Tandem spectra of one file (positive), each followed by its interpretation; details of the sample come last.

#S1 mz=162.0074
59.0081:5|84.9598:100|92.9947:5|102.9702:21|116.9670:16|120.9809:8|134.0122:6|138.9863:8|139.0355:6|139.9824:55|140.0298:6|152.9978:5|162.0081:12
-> Reads as inorganic or metal-containing ion. Estimated probability 0.80. Eluted at 1.1 min.

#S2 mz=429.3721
57.0702:7 <C4H9+>|69.0702:9 <C5H9+>|71.0858:8 <C5H11+>|81.0700:30 <C6H9+>|95.0855:30 <C7H11+>|97.0652:5 <C6H9O+>|97.1015:7 <C7H13+>|102.0701:6|109.1012:11 <C8H13+>|135.1173:7 <C10H15+>|175.1117:9 <C12H15O+>|177.1267:6 <C12H17O+>|184.8388:6|320.9162:6|322.3542:6|411.3657:22|429.3720:100 <C29H49O2+ (precursor)>
-> The ion is C29H49O2+. Likely class: Steroids and steroid derivatives. A better scan would help confirm this. Estimated probability 0.98. Eluted at 5.1 min.
Possible structures for C29H48O2 [M+H]+ (probability): 28% CCC(CCC(C)C1CCC2C3C(=O)C=C4CC(O)CCC4(C)C3CCC12C)C(C)C; 17% Stigmastane-3,6-dione, CCC(CCC(C)C1CCC2C3CC(=O)C4CC(=O)CCC4(C)C3CCC12C)C(C)C; 14% CCC(CCC(C)C1CCC2C3C(C=O)=C4CC(O)CCC4(C)C3CCC12C)C(C)C; 6% CC(C)C(C)CCCC(C)C1CCC2C3CC=C4CC(=O)C(O)CC4(C)C3CCC12C; 35% none of these

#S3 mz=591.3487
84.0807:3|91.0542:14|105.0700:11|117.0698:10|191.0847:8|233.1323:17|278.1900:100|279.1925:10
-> Ranked ion formulas (unconfirmed): C29H55N2O6S2+ (score 0.12, explains 100%). Eluted at 4.3 min.

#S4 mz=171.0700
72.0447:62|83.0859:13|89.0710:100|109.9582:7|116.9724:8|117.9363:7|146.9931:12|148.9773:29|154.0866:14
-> Unassigned. Eluted at 0.4 min.

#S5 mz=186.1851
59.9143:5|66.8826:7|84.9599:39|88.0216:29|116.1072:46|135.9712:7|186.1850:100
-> Ion C11H24NO+, likely [M+H]+ of C11H23NO; structure open. Eluted at 6.2 min.

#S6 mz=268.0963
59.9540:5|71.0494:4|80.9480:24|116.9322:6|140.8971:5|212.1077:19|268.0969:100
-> Best ion formula, uncertain: C16H14NO3+. Eluted at 4.8 min.

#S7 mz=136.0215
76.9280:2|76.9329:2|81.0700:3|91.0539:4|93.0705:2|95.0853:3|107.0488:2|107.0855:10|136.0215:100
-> Unassigned. Eluted at 2.6 min.

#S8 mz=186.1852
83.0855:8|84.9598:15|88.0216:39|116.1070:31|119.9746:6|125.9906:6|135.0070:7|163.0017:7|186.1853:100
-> Best ion formula, uncertain: C11H24NO+. Eluted at 6.8 min.

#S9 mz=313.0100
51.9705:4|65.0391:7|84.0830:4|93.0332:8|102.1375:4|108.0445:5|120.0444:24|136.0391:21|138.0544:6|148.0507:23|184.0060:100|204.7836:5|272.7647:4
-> No confident match or formula. Eluted at 2.9 min.

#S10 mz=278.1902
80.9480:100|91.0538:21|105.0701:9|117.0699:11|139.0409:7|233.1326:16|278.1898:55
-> The ion is C20H24N+. Eluted at 5.5 min.

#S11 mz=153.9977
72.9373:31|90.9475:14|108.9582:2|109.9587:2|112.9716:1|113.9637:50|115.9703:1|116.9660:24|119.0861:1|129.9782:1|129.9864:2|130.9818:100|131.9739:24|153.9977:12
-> Reads as inorganic or metal-containing ion. Estimated probability 0.80. Eluted at 0.5 min.

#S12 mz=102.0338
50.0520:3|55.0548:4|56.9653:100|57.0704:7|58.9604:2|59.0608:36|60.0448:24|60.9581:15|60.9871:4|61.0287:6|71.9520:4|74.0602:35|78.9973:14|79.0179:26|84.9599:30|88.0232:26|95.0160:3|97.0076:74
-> Unknown. Eluted at 3.7 min.

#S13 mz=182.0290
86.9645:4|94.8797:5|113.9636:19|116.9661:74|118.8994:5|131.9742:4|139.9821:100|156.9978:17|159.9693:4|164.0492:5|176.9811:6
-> Reads as inorganic or metal-containing ion. Estimated probability 0.80. Eluted at 0.8 min.

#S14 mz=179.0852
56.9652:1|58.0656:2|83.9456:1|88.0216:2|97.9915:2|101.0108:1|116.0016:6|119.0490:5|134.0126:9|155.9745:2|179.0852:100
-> Losses from the precursor: C3H9NO2 to 88.0216. Eluted at 4.3 min.

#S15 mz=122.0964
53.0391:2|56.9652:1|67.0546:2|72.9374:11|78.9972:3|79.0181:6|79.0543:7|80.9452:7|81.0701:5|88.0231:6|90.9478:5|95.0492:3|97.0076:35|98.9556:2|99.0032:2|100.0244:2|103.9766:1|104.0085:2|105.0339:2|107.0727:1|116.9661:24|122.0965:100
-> Best ion formula, uncertain: C8H12N+. The call may need more than this one scan. Eluted at 1.2 min.

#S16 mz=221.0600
57.0701:7|84.9597:8|90.9766:10|185.0815:11 <C10H9N4+>|186.0901:45 <C10H10N4+•>|221.0589:100 <C10H10ClN4+ (precursor)>
-> Ion C10H10ClN4+, likely [M+H]+ of C10H9ClN4; structure open. Estimated probability 0.78. Eluted at 0.9 min.

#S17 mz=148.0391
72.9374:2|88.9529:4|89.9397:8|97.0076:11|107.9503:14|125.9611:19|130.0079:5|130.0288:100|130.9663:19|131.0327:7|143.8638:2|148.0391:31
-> Ion C8H6NO2+, likely [M+H]+ of C8H5NO2; structure open. Estimated probability 0.77. Eluted at 2.4 min.
Possible structures (probability): 35% Phthalimide, O=C1N=C(O)c2ccccc21 as [M+H]+; 9% Isatin, O=C1C(O)=Nc2ccccc21 as [M+H]+; 7% Phthalamic acid, NC(=O)c1ccccc1C(=O)O as [M+H-H2O]+; 49% none of these

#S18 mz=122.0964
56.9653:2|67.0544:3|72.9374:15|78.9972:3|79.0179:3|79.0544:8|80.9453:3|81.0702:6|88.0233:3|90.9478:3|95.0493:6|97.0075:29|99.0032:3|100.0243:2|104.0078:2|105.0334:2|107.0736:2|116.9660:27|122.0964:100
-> The ion is C8H12N+. Another ion of the same compound would help confirm this. Eluted at 1.7 min.

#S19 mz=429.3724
56.0751:5|65.0141:5|69.0701:13 <C5H9+>|71.0859:7 <C5H11+>|80.9480:9|81.0702:13 <C6H9+>|83.0855:12 <C6H11+>|95.0851:8 <C7H11+>|121.1014:6 <C9H13+>|123.1168:8 <C9H15+>|135.1173:7 <C10H15+>|145.1012:6 <C11H13+>|147.1171:7 <C11H15+>|154.8971:7|175.1114:9 <C12H15O+>|240.1196:7|361.9984:7|393.3539:11|429.3728:100 <C29H49O2+ (precursor)>
-> Best ion formula, uncertain: C29H49O2+. Estimated probability 0.83. Eluted at 3.6 min.

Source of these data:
Instrument: Q Exactive
Material: six sulfonamide standard mix
Run type: standard
Method: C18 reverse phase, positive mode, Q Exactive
Extract: methanol-water (1:1)
Title: ONR Primary - Stool
